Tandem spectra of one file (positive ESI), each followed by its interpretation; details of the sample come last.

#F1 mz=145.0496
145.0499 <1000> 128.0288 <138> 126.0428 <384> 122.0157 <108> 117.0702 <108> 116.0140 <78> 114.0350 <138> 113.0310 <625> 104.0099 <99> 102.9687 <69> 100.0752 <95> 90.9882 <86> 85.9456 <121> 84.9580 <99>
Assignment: Ion formula probably C6H9O4+. This spectrum alone may not be enough to confirm it. RT = 36 s

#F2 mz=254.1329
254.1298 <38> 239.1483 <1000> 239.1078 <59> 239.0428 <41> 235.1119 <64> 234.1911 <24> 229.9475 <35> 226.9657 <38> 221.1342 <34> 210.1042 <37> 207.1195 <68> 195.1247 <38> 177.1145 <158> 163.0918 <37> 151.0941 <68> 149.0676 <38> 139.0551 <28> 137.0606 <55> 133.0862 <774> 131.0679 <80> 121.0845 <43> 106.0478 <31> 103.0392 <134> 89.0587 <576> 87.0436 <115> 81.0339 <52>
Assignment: Fragments with one fitting formula: 103.0392 C4H7O3+, 89.0587 C4H9O2+, 87.0436 C4H7O2+, 81.0339 C5H5O+. No confident formula. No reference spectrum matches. RT = 109 s

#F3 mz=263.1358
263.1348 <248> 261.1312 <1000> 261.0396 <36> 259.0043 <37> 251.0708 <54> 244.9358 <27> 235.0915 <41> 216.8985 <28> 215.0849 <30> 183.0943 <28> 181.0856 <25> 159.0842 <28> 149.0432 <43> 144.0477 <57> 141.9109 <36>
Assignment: Ion formula probably C12H20N2NaO3+. Another ion of the same compound would help confirm this. RT = 109 s

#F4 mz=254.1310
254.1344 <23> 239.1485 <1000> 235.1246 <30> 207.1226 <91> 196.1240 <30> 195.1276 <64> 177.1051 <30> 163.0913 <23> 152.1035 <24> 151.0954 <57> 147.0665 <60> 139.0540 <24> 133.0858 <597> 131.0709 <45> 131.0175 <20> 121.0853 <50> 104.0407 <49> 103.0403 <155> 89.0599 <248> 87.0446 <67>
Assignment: No confident formula. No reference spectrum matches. RT = 110 s

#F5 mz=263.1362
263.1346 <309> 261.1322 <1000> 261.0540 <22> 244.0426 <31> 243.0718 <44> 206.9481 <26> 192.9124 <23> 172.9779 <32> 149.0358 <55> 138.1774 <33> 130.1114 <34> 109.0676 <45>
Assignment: Ion formula probably C12H20N2NaO3+. Another ion of the same compound would help confirm this. RT = 110 s

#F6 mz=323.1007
323.1031 <158>(C18H15N2O4+ precursor) 321.1471 <39> 318.1163 <35> 300.9503 <60> 295.1031 <140> 295.0574 <53> 280.9984 <37> 279.7232 <56> 279.0865 <33> 278.1001 <195> 277.1644 <53> 277.0960 <1000>(C17H13N2O2+ loss of CH2O2) 275.9286 <56> 269.1454 <41> 266.0410 <54> 251.0803 <228>(C15H11N2O2+ loss of C3H4O2) 248.1789 <45> 235.0744 <53>(C16H11O2+ loss of C2H4N2O2) 233.0667 <97> 225.0497 <62> 207.0571 <208> 205.0453 <56> 196.0378 <45> 189.0399 <76> 143.9639 <97> 119.0012 <37>
Assignment: Ion formula probably C18H15N2O4+. This scan alone may not settle the call. Confidence 0.75. RT = 111 s

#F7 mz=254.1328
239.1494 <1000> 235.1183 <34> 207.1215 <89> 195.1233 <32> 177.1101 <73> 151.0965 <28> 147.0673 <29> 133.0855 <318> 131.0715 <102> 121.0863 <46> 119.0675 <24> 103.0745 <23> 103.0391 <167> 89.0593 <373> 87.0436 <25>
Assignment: Fragments with one fitting formula: 89.0593 C4H9O2+. No confident formula. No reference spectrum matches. RT = 111 s

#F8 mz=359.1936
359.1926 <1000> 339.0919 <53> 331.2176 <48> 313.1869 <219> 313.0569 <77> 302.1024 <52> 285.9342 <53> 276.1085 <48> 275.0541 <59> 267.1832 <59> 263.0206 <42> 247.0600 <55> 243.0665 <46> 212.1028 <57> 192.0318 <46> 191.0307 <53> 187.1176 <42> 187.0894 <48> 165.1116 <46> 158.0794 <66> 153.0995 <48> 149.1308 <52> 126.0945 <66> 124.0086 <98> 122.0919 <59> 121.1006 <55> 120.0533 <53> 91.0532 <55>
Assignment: Precursor loses CH2O2 to 313.1869. Fragments with one fitting formula: 121.1006 C9H13+. No confident formula. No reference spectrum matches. RT = 114 s

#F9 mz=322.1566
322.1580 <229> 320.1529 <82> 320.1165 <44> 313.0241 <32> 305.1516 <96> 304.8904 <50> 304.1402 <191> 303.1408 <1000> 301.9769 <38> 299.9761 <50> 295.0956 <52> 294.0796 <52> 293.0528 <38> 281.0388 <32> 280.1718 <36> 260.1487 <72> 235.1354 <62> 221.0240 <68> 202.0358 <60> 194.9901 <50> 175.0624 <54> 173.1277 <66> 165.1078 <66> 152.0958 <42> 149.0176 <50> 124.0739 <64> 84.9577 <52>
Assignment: Ion formula probably C19H20N3O2+. This scan alone may not settle the call. RT = 120 s

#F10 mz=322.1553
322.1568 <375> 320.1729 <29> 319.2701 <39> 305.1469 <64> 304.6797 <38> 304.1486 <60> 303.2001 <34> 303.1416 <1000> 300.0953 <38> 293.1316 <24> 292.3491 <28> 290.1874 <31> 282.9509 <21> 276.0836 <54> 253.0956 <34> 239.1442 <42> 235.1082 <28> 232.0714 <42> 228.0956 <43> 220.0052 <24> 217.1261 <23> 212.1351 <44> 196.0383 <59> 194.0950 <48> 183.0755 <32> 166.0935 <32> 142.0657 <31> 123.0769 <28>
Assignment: Ion formula probably C19H20N3O2+. This scan alone may not settle the call. RT = 121 s

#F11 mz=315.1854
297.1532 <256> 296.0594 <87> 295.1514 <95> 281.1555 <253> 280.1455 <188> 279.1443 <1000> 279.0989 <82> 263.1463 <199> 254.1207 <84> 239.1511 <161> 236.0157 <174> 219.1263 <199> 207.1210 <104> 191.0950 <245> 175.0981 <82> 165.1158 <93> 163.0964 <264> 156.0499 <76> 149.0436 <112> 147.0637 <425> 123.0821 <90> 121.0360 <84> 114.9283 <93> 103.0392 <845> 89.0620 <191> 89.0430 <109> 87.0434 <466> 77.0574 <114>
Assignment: Fragments with one fitting formula: 103.0392 C4H7O3+, 87.0434 C4H7O2+. No confident formula. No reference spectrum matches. RT = 127 s

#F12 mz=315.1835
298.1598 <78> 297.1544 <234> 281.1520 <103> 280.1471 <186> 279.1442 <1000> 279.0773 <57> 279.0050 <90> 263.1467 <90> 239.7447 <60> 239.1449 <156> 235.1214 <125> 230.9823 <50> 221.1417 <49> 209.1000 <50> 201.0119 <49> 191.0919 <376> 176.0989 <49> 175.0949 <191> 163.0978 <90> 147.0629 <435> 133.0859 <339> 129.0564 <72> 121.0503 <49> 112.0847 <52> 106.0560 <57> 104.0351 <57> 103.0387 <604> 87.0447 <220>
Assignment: Fragments with one fitting formula: 103.0387 C4H7O3+, 87.0447 C4H7O2+. No confident formula. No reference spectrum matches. RT = 127 s

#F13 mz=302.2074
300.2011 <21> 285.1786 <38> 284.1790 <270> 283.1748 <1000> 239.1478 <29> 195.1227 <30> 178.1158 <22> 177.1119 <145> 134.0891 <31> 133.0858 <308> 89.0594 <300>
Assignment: Reads as magnesium adduct ion (MgC16H31O2Na+). Confidence 0.53. RT = 130 s

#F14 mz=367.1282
365.1686 <38> 324.0906 <58> 322.1565 <55> 322.1245 <133> 321.1212 <1000>(C17H16F3N2O+ loss of CH2O2) 308.0554 <36> 295.0938 <71>(C16H14F3O2+ loss of C2H4N2O) 278.0942 <48> 277.0942 <293>(C15H12F3N2+ loss of C3H6O3) 262.9992 <39> 251.0791 <312>(C13H10F3N2+) 236.1190 <49> 233.9640 <36> 233.0698 <139>(C15H9N2O+) 225.0667 <40> 214.0821 <43>(C11H11F3N+) 207.0550 <168>(C10H8FN2O2+) 207.0035 <39> 191.0376 <36> 189.0424 <49> 181.0361 <107> 163.0240 <45> 161.0280 <36> 157.0152 <56> 148.0747 <45>(C9H10NO+) 145.0203 <139> 137.0550 <35> 133.0757 <51>
Assignment: Likely formula C18H17F3N2O3 ([M+H]+, ion C18H18F3N2O3+). This scan alone may not settle the call. Confidence 0.77. RT = 130 s.
Ranked candidates for C18H17F3N2O3 [M+H]+: Ridogrel, O=C(O)CCCCON=C(c1cccnc1)c1cccc(C(F)(F)F)c1 (0.25); other (0.75)

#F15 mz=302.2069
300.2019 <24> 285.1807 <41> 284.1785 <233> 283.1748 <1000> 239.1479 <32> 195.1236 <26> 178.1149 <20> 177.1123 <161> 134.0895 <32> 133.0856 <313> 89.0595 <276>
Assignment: Reads as magnesium adduct ion (MgC16H31O2Na+). Confidence 0.53. RT = 130 s

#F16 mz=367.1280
367.1327 <57> 365.1744 <110> 352.8231 <66> 325.0992 <47> 322.1769 <51> 322.1253 <115> 321.1232 <1000>(C19H17N2O3+ loss of CH2O2) 321.0863 <54>(C18H13N2O4+ loss of C2H6O) 320.9606 <43> 316.1247 <51> 306.1574 <51> 295.1047 <101> 277.0959 <146>(C17H13N2O2+ loss of C3H6O3) 267.1189 <42> 257.0749 <68> 251.0829 <194> 233.0703 <98>(C15H9N2O+) 233.0193 <53> 225.0638 <46> 208.0593 <57>(C10H10NO4+) 207.0558 <103>(C13H7N2O+) 189.0468 <111> 184.9771 <55> 181.0420 <59> 163.0268 <103>(C8H5NO3+•) 137.0619 <69> 130.0868 <42>(C6H12NO2+) 127.0385 <39>
Assignment: Ion formula probably C20H19N2O5+. Confidence 0.58. RT = 131 s

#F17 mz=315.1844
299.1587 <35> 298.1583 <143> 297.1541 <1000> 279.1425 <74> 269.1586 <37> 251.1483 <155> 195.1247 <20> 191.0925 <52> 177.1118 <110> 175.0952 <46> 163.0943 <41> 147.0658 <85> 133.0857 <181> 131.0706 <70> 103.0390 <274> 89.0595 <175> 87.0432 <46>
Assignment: Reads as magnesium adduct ion (MgC15H31O3S+). Confidence 0.50. RT = 131 s

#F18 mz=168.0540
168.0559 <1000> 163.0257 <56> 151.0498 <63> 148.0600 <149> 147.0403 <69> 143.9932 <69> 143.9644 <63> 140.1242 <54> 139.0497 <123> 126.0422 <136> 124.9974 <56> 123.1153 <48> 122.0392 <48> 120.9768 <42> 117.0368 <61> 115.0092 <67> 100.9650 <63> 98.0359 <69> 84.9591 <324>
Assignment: Precursor loses C2H2O to 126.0422. Fragments with one fitting formula: 139.0497 C6H7N2O2+. No confident formula. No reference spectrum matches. RT = 131 s

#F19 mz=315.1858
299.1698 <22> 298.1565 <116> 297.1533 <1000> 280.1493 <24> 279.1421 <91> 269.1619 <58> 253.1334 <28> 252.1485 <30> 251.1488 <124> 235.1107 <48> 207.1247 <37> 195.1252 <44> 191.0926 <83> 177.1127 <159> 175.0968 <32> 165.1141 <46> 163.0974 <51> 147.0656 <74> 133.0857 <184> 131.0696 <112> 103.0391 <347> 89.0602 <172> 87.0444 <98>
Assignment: Reads as magnesium adduct ion (MgC15H31O3S+). Confidence 0.50. RT = 132 s

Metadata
Organism or sample type: Homo sapiens
Acquired on: maXis impact HD
Extract: 90% ethanol-water
Method: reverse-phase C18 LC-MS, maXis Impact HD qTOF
Material: stool (fecal swab)
Dataset: American Gut Phase 1 - Metabolomics
